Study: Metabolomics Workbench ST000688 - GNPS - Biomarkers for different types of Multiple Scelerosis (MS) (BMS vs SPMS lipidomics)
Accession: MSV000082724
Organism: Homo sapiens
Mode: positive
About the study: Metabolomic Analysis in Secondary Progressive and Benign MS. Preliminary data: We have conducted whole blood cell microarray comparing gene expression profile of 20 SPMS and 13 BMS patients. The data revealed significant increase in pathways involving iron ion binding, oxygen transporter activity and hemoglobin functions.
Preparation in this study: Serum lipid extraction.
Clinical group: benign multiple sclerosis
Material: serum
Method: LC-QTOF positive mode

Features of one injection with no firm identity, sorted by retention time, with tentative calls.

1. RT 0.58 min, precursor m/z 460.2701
strong: [119.086 [C9H11+], 415.211 [C24H31O6+ (C2H7N lost)], 460.269 [C26H38NO6+ precursor]]
medium: [135.080 [C9H11O+]]
weak: [74.098, 107.086, 129.055, 147.064, 281.138 [C15H21O5+], 295.119]
What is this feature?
Tentative composition C26H38NO6+.

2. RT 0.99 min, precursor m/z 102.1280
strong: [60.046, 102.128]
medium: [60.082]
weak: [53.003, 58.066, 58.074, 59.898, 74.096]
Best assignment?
Tentative composition C6H16N+.

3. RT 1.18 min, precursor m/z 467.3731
strong: [413.345, 431.348 [C28H47O3+ (2 H2O lost)], 449.363 [C28H49O4+ (H2O lost)]]
medium: [83.085 [C6H11+], 275.244, 291.231 [C19H31O2+], 337.234 [C20H33O4+], 389.337, 406.994, 407.159]
Best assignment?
Tentative composition C28H51O5+.

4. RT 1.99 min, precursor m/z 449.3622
strong: [403.357 [C27H47O2+ (CH2O2 lost)], 431.352 [C28H47O3+ (H2O lost)], 449.360 [C28H49O4+ precursor]]
medium: [389.337, 395.331 [C28H43O+ (3 H2O lost)], 413.338 [C28H45O2+ (2 H2O lost)]]
weak: [279.228, 319.264 [C21H35O2+], 385.346 [C27H45O+ (CH2O2 + H2O lost)], 389.194]
Best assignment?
The ion is C28H49O4+. This scan alone may not settle the call.

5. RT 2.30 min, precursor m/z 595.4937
strong: [577.482 [C36H65O5+ (H2O lost)], 595.491 [C36H67O6+ precursor]]
medium: [279.231 [C18H31O2+], 391.357 [C26H47O2+], 435.348 [C27H47O4+], 535.189, 559.471 [C36H63O4+ (2 H2O lost)], 560.477, 578.483]
weak: [541.457 [C36H61O3+ (3 H2O lost)]]
Which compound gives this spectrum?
Likely formula C36H66O6 ([M+H]+, ion C36H67O6+).

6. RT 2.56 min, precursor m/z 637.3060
strong: [581.244 [C29H43O8P2+ (C4H8 lost)], 637.306 [C33H51O8P2+ precursor]]
medium: [337.025, 393.087 [C15H23O8P2+], 469.119 [C21H27O8P2+], 525.181 [C25H35O8P2+]]
weak: [147.116, 239.047, 295.110, 635.257]
Which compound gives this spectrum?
Tentative composition C33H51O8P2+. This ion alone may not settle the call.

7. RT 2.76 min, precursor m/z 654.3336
strong: [637.306 [C33H51O8P2+ (NH3 lost)]]
medium: [525.180 [C25H35O8P2+], 581.243 [C29H43O8P2+ (C4H11N lost)], 654.333 [C33H54NO8P2+ precursor]]
weak: [337.024, 393.086, 469.117]
Identity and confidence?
Tentative composition C33H54NO8P2+.
Ranked candidates for C33H50O8P2 [M+NH4]+: CC(C)(C)c1ccc(OP2(=O)OCC3(CO2)COP(=O)(Oc2ccc(C(C)(C)C)cc2C(C)(C)C)OC3)c(C(C)(C)C)c1: 38%; something else: 62%

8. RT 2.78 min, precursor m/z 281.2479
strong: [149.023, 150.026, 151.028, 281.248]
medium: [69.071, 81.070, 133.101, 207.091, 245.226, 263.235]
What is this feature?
The ion is C18H33O2+. This scan alone may not settle the call. Some main peaks are unassigned, so the spectrum may be mixed.

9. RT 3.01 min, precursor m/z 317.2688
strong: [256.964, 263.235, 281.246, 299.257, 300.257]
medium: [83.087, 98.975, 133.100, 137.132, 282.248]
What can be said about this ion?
Likely formula C18H36O4 ([M+H]+, ion C18H37O4+).

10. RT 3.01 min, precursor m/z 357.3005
strong: [247.240 [C18H31+], 256.962, 265.250 [C18H33O+ (C3H8O3 lost)], 339.291 [C21H39O3+ (H2O lost)], 357.300 [C21H41O4+ precursor]]
medium: [123.128, 135.116 [C10H15+], 175.145, 283.261 [C18H35O2+ (C3H6O2 lost)], 341.094]
Which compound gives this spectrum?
[M+H]+ of MG 18:1, C21H40O4. This scan alone may not settle the call.

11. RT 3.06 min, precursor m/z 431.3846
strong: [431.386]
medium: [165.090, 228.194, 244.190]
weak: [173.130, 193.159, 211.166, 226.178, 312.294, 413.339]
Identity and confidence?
Formula candidates: C24H51N2O4+ (62% of fragment height).

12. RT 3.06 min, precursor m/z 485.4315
strong: [100.112 [C6H14N+], 485.430 [C28H57N2O4+ precursor]]
weak: [55.059, 83.087, 101.108, 228.193, 321.210, 324.231]
What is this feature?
Tentative composition C28H57N2O4+.

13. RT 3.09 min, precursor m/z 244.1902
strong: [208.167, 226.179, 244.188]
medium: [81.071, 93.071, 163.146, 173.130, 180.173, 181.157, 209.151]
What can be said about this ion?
Losses from the precursor: H2O to 226.179, H2O + NH3 to 209.151, 2 H2O to 208.167, CH2O2 + H2O to 180.173.

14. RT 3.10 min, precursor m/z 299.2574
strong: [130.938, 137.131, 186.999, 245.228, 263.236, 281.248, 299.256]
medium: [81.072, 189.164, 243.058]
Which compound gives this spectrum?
Tentative composition C18H35O3+. This scan alone may not settle the call.

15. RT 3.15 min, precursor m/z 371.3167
strong: [129.053 [C6H9O3+], 330.245]
medium: [101.059 [C5H9O2+], 111.044 [C6H7O2+], 147.064 [C6H11O4+], 241.178 [C14H25O3+], 259.189 [C14H27O4+], 266.995, 353.304 [C22H41O3+ (H2O lost)], 355.070]
What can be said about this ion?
Likely formula C22H42O4 ([M+H]+, ion C22H43O4+). Class: Fatty Acyls.
Ranked candidates for C22H42O4 [M+H]+: Dioctyl adipate, CCCCCCCCOC(=O)CCCCC(=O)OCCCCCCCC: 30%; Di(2-ethylhexyl) adipate, CCCCC(CC)COC(=O)CCCCC(=O)OCC(CC)CCCC: 19%; bis(2-methylheptyl) hexanedioate, CCCCCC(C)COC(=O)CCCCC(=O)OCC(C)CCCCC: 3%; something else: 48%

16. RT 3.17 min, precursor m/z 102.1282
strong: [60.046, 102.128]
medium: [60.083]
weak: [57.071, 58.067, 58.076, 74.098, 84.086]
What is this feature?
Tentative composition C6H16N+.

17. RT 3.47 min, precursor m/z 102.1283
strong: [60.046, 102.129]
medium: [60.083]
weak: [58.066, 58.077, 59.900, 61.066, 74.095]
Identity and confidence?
Tentative composition C6H16N+.

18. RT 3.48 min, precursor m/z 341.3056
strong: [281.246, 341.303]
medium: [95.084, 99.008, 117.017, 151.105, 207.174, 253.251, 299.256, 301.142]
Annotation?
The ion is C21H41O3+.

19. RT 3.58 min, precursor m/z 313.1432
strong: [91.054 [C7H7+], 149.022 [C8H5O3+]]
medium: [205.085 [C12H13O3+], 313.145 [C19H21O4+ precursor]]
weak: [65.040, 121.026, 210.929, 239.068, 271.934, 271.954]
Which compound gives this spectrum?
Tentatively Benzyl butyl phthalate, CCCCOC(=O)c1ccccc1C(=O)OCc1ccccc1 or a related isomer (C19H20O4, [M+H]+). Class: Benzene and substituted derivatives.
Ranked candidates for C19H20O4 [M+H]+: Benzyl butyl phthalate, CCCCOC(=O)c1ccccc1C(=O)OCc1ccccc1: 58%; something else: 42%

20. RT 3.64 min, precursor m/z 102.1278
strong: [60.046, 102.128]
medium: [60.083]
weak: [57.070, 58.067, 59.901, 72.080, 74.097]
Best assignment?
Tentative composition C6H16N+.

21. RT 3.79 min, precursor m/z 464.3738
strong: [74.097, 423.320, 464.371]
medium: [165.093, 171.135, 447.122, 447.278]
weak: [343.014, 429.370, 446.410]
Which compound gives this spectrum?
Tentative composition C28H50NO4+. This scan alone may not settle the call.

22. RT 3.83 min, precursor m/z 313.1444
strong: [91.054 [C7H7+], 149.022 [C8H5O3+]]
medium: [205.085 [C12H13O3+], 313.141 [C19H21O4+ precursor]]
weak: [65.041, 121.030, 181.075, 210.934, 225.219, 239.069 [C15H11O3+ (C4H10O lost)]]
Which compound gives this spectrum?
Tentatively Benzyl butyl phthalate, CCCCOC(=O)c1ccccc1C(=O)OCc1ccccc1 or a related isomer (C19H20O4, [M+H]+).
Ranked candidates for C19H20O4 [M+H]+: Benzyl butyl phthalate, CCCCOC(=O)c1ccccc1C(=O)OCc1ccccc1: 58%; something else: 42%

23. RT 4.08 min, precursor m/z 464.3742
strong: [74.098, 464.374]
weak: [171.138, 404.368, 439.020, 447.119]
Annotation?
Tentative composition C28H50NO4+. This scan alone may not settle the call.

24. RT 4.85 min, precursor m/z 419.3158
strong: [149.023 [C8H5O3+], 419.317 [C26H43O4+ precursor]]
medium: [71.086 [C5H11+], 85.101 [C6H13+], 127.147 [C9H19+], 275.165 [C17H23O3+], 293.175 [C17H25O4+]]
weak: [57.073, 121.027, 167.033 [C8H7O4+]]
What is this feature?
[M+H]+ of C26H42O4; probably Diisononyl phthalate, CC(C)CCCCCCOC(=O)c1ccccc1C(=O)OCCCCCCC(C)C or a near isomer. Class: Benzene and substituted derivatives.
Ranked candidates for C26H42O4 [M+H]+: Diisononyl phthalate, CC(C)CCCCCCOC(=O)c1ccccc1C(=O)OCCCCCCC(C)C: 76%; Bis(3,5,5-trimethylhexyl) phthalate, CC(CCOC(=O)c1ccccc1C(=O)OCCC(C)CC(C)(C)C)CC(C)(C)C: 8%; something else: 16%

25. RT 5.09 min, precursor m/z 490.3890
strong: [100.112 [C6H14N+], 490.389 [C30H52NO4+ precursor]]
weak: [83.085, 391.282 [C24H39O4+ (C6H13N lost)], 434.256, 455.337, 472.416, 473.148]
Which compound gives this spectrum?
Likely formula C30H51NO4 ([M+H]+, ion C30H52NO4+).

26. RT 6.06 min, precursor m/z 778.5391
strong: [778.538 [C42H78NNaO8P+ precursor]]
medium: [595.469, 719.463 [C39H69NaO8P+ (C3H9N lost)]]
weak: [146.981 [C2H5NaO4P+], 184.072, 185.075, 573.487]
What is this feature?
Tentative composition C42H78NNaO8P+. Class: Glycerophospholipids.

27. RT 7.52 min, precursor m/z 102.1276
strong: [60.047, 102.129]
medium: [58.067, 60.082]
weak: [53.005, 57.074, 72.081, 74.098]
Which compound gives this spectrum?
Tentative composition C6H16N+. Some main peaks are unassigned, so the spectrum may be mixed.

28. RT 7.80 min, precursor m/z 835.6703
strong: [835.667 [C47H93N2NaO6P+ precursor]]
medium: [652.601, 776.594 [C44H84NNaO6P+ (C3H9N lost)]]
weak: [832.979]
Which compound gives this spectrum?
Likely the lipid SM 42:2;O2 (C47H93N2O6P, [M+Na]+).

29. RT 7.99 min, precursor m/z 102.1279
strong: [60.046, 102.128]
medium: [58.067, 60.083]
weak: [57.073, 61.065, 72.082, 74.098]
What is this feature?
Tentative composition C6H16N+.

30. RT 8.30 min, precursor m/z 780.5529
strong: [780.552 [C42H80NNaO8P+ precursor]]
medium: [597.485, 721.479 [C39H71NaO8P+ (C3H9N lost)]]
weak: [146.981 [C2H5NaO4P+], 184.073, 264.268 [C18H34N+], 575.497, 639.572, 656.624, 737.537]
Best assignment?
Likely formula C42H80NO8P ([M+Na]+, ion C42H80NNaO8P+). Class: Glycerophospholipids. This scan alone may not settle the call.

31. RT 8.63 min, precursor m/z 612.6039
strong: [612.611 [C42H78NO+ precursor]]
medium: [262.251 [C18H32N+]]
weak: [264.269 [C18H34N+], 266.285 [C18H36N+], 313.275, 339.288, 340.362, 577.515, 594.570, 606.623]
Best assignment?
Tentative composition C42H78NO+.

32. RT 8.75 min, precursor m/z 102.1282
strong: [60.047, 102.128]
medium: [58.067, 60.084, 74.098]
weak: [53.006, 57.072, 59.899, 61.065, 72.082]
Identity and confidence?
Tentative composition C6H16N+.

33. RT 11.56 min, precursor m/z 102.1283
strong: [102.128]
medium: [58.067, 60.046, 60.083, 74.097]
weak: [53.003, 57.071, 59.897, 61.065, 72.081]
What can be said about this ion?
Tentative composition C6H16N+. Some main peaks are unassigned, so the spectrum may be mixed.
